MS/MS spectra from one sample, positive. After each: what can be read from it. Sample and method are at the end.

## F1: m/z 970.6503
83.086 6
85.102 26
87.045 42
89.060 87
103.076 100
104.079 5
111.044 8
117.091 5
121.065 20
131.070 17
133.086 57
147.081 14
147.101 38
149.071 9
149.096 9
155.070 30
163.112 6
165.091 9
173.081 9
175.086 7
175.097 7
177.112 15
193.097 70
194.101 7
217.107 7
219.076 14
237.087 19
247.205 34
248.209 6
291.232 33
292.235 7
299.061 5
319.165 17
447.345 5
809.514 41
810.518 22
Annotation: By mass alone: 103.076 C5H11O2+, 89.060 C4H9O2+, 87.045 C4H7O2+, 85.102 C6H13+, 83.086 C6H11+. Elutes at 7.4 min.

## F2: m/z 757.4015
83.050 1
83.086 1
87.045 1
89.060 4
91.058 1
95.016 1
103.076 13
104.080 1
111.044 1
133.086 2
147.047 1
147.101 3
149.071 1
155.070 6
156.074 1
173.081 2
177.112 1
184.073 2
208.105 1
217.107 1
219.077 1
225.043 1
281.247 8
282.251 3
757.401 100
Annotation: By mass alone: 103.076 C5H11O2+, 89.060 C4H9O2+, 87.045 C4H7O2+. Elutes at 7.5 min.

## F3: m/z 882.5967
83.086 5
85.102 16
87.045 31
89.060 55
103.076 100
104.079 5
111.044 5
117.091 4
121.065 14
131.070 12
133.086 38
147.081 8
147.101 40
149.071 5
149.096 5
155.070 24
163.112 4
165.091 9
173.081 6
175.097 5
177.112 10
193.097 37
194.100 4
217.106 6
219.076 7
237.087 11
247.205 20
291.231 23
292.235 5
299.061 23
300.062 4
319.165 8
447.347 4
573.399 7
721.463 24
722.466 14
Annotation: By mass alone: 103.076 C5H11O2+, 89.060 C4H9O2+, 87.045 C4H7O2+, 85.102 C6H13+. Elutes at 7.5 min.

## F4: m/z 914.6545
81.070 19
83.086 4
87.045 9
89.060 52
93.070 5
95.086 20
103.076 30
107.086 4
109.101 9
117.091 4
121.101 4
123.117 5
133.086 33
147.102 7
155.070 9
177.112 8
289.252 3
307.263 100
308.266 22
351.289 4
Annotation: By mass alone: 109.101 C8H13+, 103.076 C5H11O2+, 95.086 C7H11+, 89.060 C4H9O2+, 87.045 C4H7O2+, 81.070 C6H9+. Elutes at 7.5 min.

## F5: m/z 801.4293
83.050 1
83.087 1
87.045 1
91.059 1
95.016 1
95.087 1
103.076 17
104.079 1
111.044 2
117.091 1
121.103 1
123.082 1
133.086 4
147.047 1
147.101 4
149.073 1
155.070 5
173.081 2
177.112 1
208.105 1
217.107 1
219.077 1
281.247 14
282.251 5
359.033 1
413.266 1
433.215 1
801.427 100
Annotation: By mass alone: 117.091 C6H13O2+, 103.076 C5H11O2+, 87.045 C4H7O2+. Elutes at 7.5 min.

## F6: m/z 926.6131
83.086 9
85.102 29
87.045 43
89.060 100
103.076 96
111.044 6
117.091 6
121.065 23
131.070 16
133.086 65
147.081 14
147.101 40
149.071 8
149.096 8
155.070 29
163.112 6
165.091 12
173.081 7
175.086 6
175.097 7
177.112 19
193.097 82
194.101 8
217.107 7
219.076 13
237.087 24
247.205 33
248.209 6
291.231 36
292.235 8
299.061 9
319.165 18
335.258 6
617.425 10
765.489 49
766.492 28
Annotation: By mass alone: 103.076 C5H11O2+, 89.060 C4H9O2+, 87.045 C4H7O2+, 85.102 C6H13+, 83.086 C6H11+. Elutes at 7.5 min.

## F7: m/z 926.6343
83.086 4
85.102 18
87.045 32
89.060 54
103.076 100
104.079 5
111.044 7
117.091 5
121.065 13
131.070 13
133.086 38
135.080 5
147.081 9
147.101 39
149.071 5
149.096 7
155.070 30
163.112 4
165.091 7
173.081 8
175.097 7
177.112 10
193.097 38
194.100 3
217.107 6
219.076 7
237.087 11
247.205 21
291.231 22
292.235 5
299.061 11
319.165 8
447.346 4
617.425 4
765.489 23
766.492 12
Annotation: By mass alone: 103.076 C5H11O2+, 89.060 C4H9O2+, 87.045 C4H7O2+, 85.102 C6H13+. Elutes at 7.4 min.

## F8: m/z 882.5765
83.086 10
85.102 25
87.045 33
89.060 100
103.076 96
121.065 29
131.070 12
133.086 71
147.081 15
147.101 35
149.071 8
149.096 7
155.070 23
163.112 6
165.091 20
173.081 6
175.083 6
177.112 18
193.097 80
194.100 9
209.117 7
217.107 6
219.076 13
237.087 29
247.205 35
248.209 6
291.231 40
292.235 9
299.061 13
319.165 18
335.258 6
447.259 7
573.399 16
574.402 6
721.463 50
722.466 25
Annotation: Tentative composition C44H84NO16+. Elutes at 7.5 min.
Peak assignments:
  m/z 573.399 C31H57O9+
  m/z 447.259 C22H39O9+
  m/z 335.258 C21H35O3+
  m/z 299.061 C9H15O11+
  m/z 291.231 C19H31O2+
  m/z 247.205 C17H27O+
  m/z 217.107 C10H17O5+
  m/z 209.117 C12H17O3+
  m/z 177.112 C8H17O4+
  m/z 173.081 C8H13O4+
  m/z 165.091 C10H13O2+
  m/z 163.112 C11H15O+
  m/z 149.096 C10H13O+
  m/z 147.101 C7H15O3+
  m/z 147.081 C10H11O+
  m/z 131.070 C6H11O3+
  m/z 121.065 C8H9O+
  m/z 103.076 C5H11O2+
  m/z 89.060 C4H9O2+
  m/z 87.045 C4H7O2+
  m/z 85.102 C6H13+
  m/z 83.086 C6H11+

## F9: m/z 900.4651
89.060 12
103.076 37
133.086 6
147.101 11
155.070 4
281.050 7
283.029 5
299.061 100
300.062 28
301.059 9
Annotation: Reads as siloxane background ion. Elutes at 7.5 min.

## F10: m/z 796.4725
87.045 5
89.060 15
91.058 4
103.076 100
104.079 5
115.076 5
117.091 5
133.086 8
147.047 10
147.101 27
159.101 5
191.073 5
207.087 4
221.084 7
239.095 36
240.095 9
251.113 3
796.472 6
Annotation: By mass alone: 103.076 C5H11O2+, 89.060 C4H9O2+, 87.045 C4H7O2+. Elutes at 7.5 min.

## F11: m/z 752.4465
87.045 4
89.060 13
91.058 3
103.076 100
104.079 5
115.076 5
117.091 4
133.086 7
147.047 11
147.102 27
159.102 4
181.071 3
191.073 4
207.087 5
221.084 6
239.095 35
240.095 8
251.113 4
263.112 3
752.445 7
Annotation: By mass alone: 103.076 C5H11O2+, 89.060 C4H9O2+. Elutes at 7.5 min.

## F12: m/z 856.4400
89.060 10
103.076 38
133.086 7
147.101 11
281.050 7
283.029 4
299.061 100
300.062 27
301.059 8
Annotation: Reads as siloxane background ion. Elutes at 7.5 min.

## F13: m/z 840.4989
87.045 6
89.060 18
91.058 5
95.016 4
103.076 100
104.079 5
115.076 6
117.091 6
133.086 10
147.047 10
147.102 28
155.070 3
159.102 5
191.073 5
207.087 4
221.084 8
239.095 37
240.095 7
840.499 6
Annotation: By mass alone: 103.076 C5H11O2+, 89.060 C4H9O2+, 87.045 C4H7O2+. Elutes at 7.4 min.

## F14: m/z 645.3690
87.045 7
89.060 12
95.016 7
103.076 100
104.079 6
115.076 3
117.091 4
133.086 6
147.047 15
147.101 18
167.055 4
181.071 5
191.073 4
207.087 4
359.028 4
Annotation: By mass alone: 103.076 C5H11O2+, 89.060 C4H9O2+, 87.045 C4H7O2+. Elutes at 7.5 min.

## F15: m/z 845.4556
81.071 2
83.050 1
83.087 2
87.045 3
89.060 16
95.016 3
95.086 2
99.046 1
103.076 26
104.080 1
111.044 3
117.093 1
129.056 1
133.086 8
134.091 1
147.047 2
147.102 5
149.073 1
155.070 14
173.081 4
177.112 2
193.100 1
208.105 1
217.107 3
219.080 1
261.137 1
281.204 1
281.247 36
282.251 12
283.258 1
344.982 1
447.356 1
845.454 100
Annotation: By mass alone: 103.076 C5H11O2+, 89.060 C4H9O2+, 87.045 C4H7O2+. Elutes at 7.4 min.

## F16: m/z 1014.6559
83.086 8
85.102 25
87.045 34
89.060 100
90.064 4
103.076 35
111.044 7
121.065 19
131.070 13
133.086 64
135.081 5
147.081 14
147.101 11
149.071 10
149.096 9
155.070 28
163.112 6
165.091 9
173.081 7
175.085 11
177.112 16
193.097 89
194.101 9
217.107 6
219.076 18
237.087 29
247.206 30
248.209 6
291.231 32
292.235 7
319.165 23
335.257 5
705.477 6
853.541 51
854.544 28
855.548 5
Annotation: By mass alone: 111.044 C6H7O2+, 103.076 C5H11O2+, 89.060 C4H9O2+, 87.045 C4H7O2+, 85.102 C6H13+, 83.086 C6H11+. Elutes at 7.4 min.

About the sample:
Sample origin: Homo sapiens
Instrument: Q Exactive
Study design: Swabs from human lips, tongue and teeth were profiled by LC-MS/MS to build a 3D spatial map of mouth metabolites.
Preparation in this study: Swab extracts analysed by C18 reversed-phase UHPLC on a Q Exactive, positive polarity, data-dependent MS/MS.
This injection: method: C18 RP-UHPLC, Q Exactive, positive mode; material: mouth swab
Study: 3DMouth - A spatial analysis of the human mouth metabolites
